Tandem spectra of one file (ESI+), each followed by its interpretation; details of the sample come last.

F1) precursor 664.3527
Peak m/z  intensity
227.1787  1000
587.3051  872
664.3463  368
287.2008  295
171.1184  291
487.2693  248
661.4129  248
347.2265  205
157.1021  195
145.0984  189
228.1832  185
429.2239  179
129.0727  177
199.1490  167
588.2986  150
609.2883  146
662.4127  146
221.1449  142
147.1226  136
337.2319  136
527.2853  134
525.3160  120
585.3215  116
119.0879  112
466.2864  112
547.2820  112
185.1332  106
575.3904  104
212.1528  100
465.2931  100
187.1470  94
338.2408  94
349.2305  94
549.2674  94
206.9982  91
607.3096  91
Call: Ion formula probably C31H54NO14+. This ion alone may not settle the call. Retention 5.8 min.
Fragment ions: m/z 185.1332 C14H17+ | m/z 187.1470 C14H19+ | m/z 199.1490 C15H19+ | m/z 206.9982 C2H7O11+ | m/z 227.1787 C17H23+ | m/z 287.2008 C19H27O2+ | m/z 487.2693 C28H39O7+ | m/z 527.2853 C27H43O10+ | m/z 549.2674 C29H41O10+ | m/z 587.3051 C29H47O12+ | m/z 588.2986 C28H46NO12+ | m/z 664.3463 precursor

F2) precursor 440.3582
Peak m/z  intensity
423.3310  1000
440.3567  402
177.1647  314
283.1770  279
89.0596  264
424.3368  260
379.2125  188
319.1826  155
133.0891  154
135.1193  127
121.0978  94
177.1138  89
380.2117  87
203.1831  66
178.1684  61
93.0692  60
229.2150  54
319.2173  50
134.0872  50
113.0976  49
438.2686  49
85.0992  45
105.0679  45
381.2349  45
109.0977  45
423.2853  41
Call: C22H50NO7+; most likely C22H46O7 as [M+NH4]+. No structure assigned. This scan alone may not settle the call. Retention 6.0 min.
Chance of each structure for C22H46O7 [M+NH4]+: CCCCCCCCCCOCCOCCOCCOCCOCCOCCO 27% | CCCCCCC(CCC)OCCOCCOCCOCCOCCOCCO 5% | not listed 68%
Fragment ions: m/z 89.0596 C4H9O2+ | m/z 93.0692 C7H9+ | m/z 229.2150 C14H29O2+ | m/z 423.3310 C22H47O7+ | m/z 440.3567 precursor

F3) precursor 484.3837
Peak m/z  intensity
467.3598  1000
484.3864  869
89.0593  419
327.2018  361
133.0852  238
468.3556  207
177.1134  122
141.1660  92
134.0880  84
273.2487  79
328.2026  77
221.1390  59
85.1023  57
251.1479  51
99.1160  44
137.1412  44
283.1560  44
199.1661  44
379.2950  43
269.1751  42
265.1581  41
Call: [M+NH4]+ of C24H50O8; a weak lead is CCCCCCCCCCOCCOCCOCCOCCOCCOCCOCCO or something close to it. Class: Organooxygen compounds. Retention 5.9 min.
Chance of each structure for C24H50O8 [M+NH4]+: CCCCCCCCCCOCCOCCOCCOCCOCCOCCOCCO 56% | CC(C)CCCCCCCOCCOCCOCCOCCOCCOCCOCCO 6% | not listed 38%
Fragment ions: m/z 89.0593 C4H9O2+ | m/z 99.1160 C7H15+ | m/z 133.0852 C6H13O3+ | m/z 177.1134 C11H15NO+• | m/z 221.1390 C10H21O5+ | m/z 251.1479 C11H23O6+ | m/z 327.2018 C14H31O8+ | m/z 467.3598 C24H51O8+ | m/z 484.3864 precursor

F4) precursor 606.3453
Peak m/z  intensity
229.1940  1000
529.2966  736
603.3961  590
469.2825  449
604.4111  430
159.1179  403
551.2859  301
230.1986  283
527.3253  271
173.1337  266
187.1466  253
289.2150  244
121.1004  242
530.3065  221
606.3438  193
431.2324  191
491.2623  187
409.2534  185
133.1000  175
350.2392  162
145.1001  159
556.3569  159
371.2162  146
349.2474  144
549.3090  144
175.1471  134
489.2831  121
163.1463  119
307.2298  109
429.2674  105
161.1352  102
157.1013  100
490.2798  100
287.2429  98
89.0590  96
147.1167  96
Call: Ion formula probably C29H52NO12+. This scan alone may not settle the call. Retention 6.0 min.
Fragment ions: m/z 89.0590 C4H9O2+ | m/z 121.1004 C9H13+ | m/z 133.1000 C10H13+ | m/z 145.1001 C11H13+ | m/z 147.1167 C11H15+ | m/z 157.1013 C12H13+ | m/z 175.1471 C13H19+ | m/z 187.1466 C14H19+ | m/z 229.1940 C17H25+ | m/z 289.2150 C19H29O2+ | m/z 307.2298 C22H29N+• | m/z 429.2674 C19H41O10+ | m/z 469.2825 C28H39NO5+• | m/z 489.2831 C28H41O7+ | m/z 490.2798 C27H40NO7+ | m/z 491.2623 C27H39O8+ | m/z 529.2966 C27H45O10+ | m/z 530.3065 C27H46O10+• | m/z 606.3438 precursor

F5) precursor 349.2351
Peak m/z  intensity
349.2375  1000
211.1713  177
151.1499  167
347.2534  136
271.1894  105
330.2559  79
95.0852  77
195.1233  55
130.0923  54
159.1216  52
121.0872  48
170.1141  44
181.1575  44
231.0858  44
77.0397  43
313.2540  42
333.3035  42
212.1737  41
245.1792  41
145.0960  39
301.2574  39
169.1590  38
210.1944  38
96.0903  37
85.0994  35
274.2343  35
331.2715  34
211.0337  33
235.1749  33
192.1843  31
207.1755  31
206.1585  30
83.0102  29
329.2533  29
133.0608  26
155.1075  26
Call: Ion formula probably C21H33O4+. This scan alone may not settle the call. Retention 5.8 min.

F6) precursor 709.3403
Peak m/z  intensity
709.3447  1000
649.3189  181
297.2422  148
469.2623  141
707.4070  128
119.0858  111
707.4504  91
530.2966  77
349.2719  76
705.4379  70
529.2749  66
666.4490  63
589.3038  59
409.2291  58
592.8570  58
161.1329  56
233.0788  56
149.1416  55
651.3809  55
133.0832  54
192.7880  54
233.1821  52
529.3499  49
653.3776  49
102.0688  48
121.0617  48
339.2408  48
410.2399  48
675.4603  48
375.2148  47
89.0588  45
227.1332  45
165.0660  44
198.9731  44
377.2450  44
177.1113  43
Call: Mass differences fit C2H4O2 to 649.3189, C6H12O6 to 529.2749. By mass alone: 161.1329 C12H17+, 119.0858 C9H11+, 89.0588 C4H9O2+. Commonly read as 89.0588 (polyethylene glycol unit), though other structures fit. Retention 6.1 min.

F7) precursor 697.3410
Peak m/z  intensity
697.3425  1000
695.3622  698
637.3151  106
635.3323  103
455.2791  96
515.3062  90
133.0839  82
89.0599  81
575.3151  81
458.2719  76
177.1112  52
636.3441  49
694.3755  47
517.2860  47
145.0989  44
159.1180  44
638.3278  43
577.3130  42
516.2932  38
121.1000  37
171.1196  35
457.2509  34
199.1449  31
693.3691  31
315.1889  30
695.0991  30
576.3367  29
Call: Ion formula probably C33H54NaO14+. This scan alone may not settle the call. Retention 6.1 min.

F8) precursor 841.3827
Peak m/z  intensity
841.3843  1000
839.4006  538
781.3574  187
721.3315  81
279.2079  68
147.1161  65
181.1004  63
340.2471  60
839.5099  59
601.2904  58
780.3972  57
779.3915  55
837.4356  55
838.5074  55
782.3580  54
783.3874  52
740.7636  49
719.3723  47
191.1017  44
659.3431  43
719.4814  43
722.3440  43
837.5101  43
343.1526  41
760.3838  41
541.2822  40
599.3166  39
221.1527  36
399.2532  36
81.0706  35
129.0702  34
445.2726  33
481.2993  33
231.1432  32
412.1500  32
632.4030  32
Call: Ion formula probably C39H62NaO18+. This ion alone may not settle the call. Retention 6.0 min.

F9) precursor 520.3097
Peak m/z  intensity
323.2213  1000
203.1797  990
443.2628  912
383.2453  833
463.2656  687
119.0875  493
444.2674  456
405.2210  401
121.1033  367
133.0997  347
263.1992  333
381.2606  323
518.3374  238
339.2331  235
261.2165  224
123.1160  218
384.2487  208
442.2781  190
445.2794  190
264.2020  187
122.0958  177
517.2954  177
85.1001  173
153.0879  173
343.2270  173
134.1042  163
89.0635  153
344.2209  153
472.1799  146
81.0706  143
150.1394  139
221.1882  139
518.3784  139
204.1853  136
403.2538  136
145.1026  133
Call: Ion formula C25H46NO10+; adduct and structure open. This scan alone may not settle the call. Retention 5.9 min.
Fragment ions: m/z 81.0706 C6H9+ | m/z 85.1001 C6H13+ | m/z 123.1160 C9H15+ | m/z 203.1797 C15H23+ | m/z 221.1882 C15H25O+ | m/z 263.1992 C17H27O2+ | m/z 323.2213 C19H31O4+ | m/z 339.2331 C23H31O2+ | m/z 343.2270 C22H31O3+ | m/z 381.2606 C22H37O5+ | m/z 383.2453 C24H33NO3+• | m/z 442.2781 C23H40NO7+ | m/z 443.2628 C23H39O8+ | m/z 445.2794 C23H41O8+

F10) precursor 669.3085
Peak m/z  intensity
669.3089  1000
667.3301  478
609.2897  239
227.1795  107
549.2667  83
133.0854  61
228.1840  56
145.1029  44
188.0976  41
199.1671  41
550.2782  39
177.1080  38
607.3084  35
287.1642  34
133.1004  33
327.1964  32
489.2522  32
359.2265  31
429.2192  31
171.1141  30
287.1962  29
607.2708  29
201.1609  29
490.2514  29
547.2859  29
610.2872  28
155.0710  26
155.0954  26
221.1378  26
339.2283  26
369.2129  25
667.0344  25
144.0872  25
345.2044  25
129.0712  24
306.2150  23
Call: Ion formula probably C31H50NaO14+. Retention 5.8 min.
Fragment ions: m/z 133.0854 C6H13O3+ | m/z 133.1004 C10H13+ | m/z 221.1378 C10H21O5+ | m/z 227.1795 C17H23+ | m/z 287.1642 C18H23O3+ | m/z 287.1962 C17H28NaO2+ | m/z 327.1964 C21H27O3+ | m/z 339.2283 C21H32NaO2+ | m/z 369.2129 C16H33O9+ | m/z 489.2522 C20H41O13+ | m/z 607.3084 C30H48NaO11+ | m/z 669.3089 precursor

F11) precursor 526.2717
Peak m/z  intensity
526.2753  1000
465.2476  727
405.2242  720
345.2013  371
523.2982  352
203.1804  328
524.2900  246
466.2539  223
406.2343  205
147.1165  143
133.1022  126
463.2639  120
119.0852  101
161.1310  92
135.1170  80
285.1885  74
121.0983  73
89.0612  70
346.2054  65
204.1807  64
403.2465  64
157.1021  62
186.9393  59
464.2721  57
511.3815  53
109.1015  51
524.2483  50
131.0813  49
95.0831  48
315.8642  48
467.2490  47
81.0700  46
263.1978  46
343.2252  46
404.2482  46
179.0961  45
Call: By mass alone: 147.1165 C11H15+, 135.1170 C10H15+, 119.0852 C9H11+, 109.1015 C8H13+, 81.0700 C6H9+. Retention 5.9 min.

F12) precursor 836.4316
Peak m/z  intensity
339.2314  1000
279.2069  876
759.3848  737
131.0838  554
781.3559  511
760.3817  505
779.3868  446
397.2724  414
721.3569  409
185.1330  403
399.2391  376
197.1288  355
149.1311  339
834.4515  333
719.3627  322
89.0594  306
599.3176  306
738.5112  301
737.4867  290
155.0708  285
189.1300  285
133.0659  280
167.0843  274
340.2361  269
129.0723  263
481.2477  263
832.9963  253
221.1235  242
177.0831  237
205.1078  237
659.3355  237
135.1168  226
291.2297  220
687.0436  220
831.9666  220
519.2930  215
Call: Ion formula probably C39H66NO18+. This scan alone may not settle the call. Retention 6.1 min.

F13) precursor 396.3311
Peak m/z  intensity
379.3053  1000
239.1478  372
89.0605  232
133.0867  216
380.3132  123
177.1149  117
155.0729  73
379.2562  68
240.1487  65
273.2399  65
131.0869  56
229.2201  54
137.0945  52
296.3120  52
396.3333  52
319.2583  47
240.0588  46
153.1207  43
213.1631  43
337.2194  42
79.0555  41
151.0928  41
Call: [M+NH4]+ of C20H42O6; a weak lead is 2-[2-[2-[2-(2-decoxyethoxy)ethoxy]ethoxy]ethoxy]ethanol, CCCCCCCCCCOCCOCCOCCOCCOCCO or something close to it. Class: Organooxygen compounds. This scan alone may not settle the call. Retention 6.0 min.
Chance of each structure for C20H42O6 [M+NH4]+: 2-[2-[2-[2-(2-decoxyethoxy)ethoxy]ethoxy]ethoxy]ethanol, CCCCCCCCCCOCCOCCOCCOCCOCCO 51% | CCCCC(C)CCCCOCCOCCOCCOCCOCCO 6% | CCCCCC(CCC)COCCOCCOCCOCCOCCO 4% | not listed 39%
Fragment ions: m/z 89.0605 C4H9O2+ | m/z 213.1631 C16H21+ | m/z 239.1478 C10H23O6+ | m/z 379.3053 C20H43O6+ | m/z 396.3333 precursor

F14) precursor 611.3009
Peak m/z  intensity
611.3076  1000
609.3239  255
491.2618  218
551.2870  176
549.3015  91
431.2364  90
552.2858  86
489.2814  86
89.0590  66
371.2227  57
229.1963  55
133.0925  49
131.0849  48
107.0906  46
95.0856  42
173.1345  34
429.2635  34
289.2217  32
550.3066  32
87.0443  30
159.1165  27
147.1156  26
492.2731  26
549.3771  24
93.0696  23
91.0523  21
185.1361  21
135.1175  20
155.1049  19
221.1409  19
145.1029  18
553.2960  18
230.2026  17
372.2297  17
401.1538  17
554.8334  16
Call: Mass differences fit C6H12O6 to 431.2364. By mass alone: 159.1165 C12H15+, 135.1175 C10H15+, 131.0849 C10H11+, 95.0856 C7H11+, 93.0696 C7H9+, 89.0590 C4H9O2+, 87.0443 C4H7O2+. Commonly read as 89.0590 (polyethylene glycol unit), though other structures fit. Retention 6.0 min.

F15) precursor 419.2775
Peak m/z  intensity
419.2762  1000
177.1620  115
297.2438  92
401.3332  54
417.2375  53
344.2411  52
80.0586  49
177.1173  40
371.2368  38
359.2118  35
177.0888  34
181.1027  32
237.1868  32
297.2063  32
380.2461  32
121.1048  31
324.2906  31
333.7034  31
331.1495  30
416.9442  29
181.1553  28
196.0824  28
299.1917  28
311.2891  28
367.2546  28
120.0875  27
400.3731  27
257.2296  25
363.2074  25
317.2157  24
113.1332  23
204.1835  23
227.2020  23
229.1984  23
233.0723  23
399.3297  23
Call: Ion formula probably C25H39O5+. This scan alone may not settle the call. Retention 6.0 min.

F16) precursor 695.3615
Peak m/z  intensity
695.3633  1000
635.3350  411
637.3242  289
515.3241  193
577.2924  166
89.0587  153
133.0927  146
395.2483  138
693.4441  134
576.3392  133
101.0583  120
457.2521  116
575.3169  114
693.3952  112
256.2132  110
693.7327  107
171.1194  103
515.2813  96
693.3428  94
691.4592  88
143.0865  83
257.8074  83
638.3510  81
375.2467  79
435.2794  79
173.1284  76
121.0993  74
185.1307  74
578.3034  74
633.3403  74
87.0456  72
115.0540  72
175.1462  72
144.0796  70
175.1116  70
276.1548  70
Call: Ion formula probably C36H55O13+. This scan alone may not settle the call. Retention 6.0 min.

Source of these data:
Organism: Homo sapiens
Instrument: maXis impact HD
Extract: 90% ethanol-water
Material: stool (fecal swab)
Method: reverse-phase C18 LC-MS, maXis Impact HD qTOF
Project: American Gut Phase 1 - Metabolomics
Keywords: human, stool, fecal, metabolome
